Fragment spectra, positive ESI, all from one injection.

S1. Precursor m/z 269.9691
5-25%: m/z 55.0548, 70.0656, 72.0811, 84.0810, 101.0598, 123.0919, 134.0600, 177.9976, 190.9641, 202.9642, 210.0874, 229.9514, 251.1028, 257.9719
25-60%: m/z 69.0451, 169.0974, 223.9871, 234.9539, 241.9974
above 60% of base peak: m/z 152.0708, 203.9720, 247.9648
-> Likely metal adduct ion. tR 0.6 min.

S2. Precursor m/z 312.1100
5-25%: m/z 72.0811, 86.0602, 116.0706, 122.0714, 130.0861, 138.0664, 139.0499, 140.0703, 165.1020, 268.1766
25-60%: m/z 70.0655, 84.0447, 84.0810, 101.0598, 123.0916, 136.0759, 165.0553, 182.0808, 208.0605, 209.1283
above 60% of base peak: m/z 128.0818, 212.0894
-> Low-mass fragments fit 123.0916 C7H11N2+, 116.0706 C5H10NO2+, 86.0602 C4H8NO+, 84.0810 C5H10N+, 84.0447 C4H6NO+, 72.0811 C4H10N+, 70.0655 C4H8N+. Possible markers: 84.0810 (lysine or pipecolate immonium), 84.0447 (glutamate or glutamine fragment), 70.0655 (proline immonium). No confident formula. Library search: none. tR 0.6 min.

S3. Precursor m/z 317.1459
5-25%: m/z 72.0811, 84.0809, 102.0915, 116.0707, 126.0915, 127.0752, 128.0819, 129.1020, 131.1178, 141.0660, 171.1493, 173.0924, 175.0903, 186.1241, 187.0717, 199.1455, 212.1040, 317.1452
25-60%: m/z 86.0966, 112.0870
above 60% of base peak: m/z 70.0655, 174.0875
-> Low-mass fragments fit 116.0707 C5H10NO2+, 86.0966 C5H12N+, 84.0809 C5H10N+, 72.0811 C4H10N+, 70.0655 C4H8N+. Possible markers: 86.0966 (leucine or isoleucine immonium), 84.0809 (lysine or pipecolate immonium), 70.0655 (proline immonium). Candidate ion formulas, none certain: C12H21N4O6+ (score 0.10, explains 97%). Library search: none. tR 0.5 min.

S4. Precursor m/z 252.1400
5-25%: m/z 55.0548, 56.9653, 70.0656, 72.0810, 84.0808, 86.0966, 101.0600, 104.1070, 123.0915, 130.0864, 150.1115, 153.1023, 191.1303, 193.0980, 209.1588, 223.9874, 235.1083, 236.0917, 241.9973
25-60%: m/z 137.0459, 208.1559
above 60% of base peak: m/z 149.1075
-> Low-mass fragments fit 86.0966 C5H12N+, 84.0808 C5H10N+, 72.0810 C4H10N+, 70.0656 C4H8N+, 55.0548 C4H7+. No confident formula. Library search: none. tR 0.6 min.

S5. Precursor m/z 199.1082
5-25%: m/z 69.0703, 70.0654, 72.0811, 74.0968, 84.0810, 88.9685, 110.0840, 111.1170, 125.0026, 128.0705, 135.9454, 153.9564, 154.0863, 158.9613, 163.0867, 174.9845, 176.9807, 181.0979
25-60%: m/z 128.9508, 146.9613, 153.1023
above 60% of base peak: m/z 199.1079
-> Ion C9H15N2O3+, likely [M+H]+ of C9H14N2O3; structure open. tR 0.4 min.
Fragment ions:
- 69.0703 C5H9+
- 70.0654 C4H8N+
- 72.0811 C4H10N+
- 74.0968 C4H12N+
- 84.0810 C5H10N+
- 111.1170 C8H15+ (CN2O3 lost)
- 128.0705 C6H10NO2+ (C3H5NO lost)
- 153.1023 C8H13N2O+ (CH2O2 lost)
- 154.0863 C8H12NO2+ (CH3NO lost)
- 163.0867 C9H11N2O+ (2 H2O lost)
- 181.0979 C9H13N2O2+ (H2O lost)
- 199.1079 C9H15N2O3+ precursor

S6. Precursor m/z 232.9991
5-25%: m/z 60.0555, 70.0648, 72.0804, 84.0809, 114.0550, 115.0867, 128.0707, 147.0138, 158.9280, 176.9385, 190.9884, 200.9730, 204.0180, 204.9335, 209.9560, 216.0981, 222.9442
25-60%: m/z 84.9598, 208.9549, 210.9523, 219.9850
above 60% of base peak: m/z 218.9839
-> Losses from the precursor: CH4O to 200.9730, C2H2O to 190.9884. No confident formula. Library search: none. tR 0.3 min.

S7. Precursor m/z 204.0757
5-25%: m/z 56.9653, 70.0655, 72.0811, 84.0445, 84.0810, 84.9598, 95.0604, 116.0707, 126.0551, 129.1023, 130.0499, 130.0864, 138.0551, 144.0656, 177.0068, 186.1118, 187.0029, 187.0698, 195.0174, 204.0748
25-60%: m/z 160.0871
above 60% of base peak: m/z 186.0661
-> Losses from the precursor: H2O to 186.0661, CO2 to 160.0871. Candidate ion formulas, none certain: C10H10N3O2+ (score 0.82, explains 60%). The first would be C10H9N3O2 as [M+H]+. Under C10H10N3O2+: assigned ions: 186.0661 C10H8N3O+, 160.0871 C9H10N3+, 138.0551 C7H8NO2+, 126.0551 C6H8NO2+, 95.0604 C5H7N2+, 84.0445 C4H6NO+. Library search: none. tR 0.3 min.

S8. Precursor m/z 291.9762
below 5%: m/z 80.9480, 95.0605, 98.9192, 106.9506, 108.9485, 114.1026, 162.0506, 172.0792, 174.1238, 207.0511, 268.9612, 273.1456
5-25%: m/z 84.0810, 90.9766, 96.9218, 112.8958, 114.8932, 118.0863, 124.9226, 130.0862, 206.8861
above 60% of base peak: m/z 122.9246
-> Low-mass fragments fit 84.0810 C5H10N+. No confident formula. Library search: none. tR 0.3 min.

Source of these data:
Organism: Rattus norvegicus
Acquired on: Q Exactive
Preparation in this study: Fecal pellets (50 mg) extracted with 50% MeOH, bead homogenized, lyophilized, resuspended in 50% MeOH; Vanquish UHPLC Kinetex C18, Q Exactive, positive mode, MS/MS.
Material: feces
Dataset: ONR RatStudy
Tags: Sleep Deprivation
MassIVE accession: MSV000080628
